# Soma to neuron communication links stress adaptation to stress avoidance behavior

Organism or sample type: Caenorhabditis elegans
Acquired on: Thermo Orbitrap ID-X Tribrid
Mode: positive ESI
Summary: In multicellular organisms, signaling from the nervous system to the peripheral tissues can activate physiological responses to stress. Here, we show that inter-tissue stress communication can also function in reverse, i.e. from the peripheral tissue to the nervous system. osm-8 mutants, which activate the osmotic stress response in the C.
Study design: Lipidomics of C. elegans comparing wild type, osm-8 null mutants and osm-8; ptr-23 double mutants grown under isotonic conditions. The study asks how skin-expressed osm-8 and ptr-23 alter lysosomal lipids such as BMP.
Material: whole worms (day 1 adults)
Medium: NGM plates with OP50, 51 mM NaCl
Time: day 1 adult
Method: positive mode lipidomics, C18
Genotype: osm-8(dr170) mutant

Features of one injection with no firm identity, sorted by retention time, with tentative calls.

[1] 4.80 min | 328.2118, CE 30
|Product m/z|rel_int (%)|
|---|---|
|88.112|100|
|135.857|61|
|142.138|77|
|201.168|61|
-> Best ion formula, uncertain: C17H30NO5+. This ion alone may not settle the call. Much of the strong signal is not assigned to this ion. The spectrum may be mixed.

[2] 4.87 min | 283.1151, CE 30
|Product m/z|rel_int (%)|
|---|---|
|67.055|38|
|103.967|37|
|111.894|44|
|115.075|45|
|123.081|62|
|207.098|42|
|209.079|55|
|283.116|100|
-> Best ion formula, uncertain: C12H20NaO6+. (p = 0.58) The spectrum may be mixed.
Structure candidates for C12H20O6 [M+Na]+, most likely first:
  1,2,3-tripropanoylglycerol, CCC(=O)OCC(COC(=O)CC)OC(=O)CC, p=41%
  something else, p=59%

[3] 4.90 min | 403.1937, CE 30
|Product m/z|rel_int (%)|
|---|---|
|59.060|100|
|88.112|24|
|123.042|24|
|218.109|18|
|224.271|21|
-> Low-mass fragments fit 88.112 C5H14N+, 59.060 C2H7N2+. Formula: undetermined. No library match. The spectrum may be mixed.
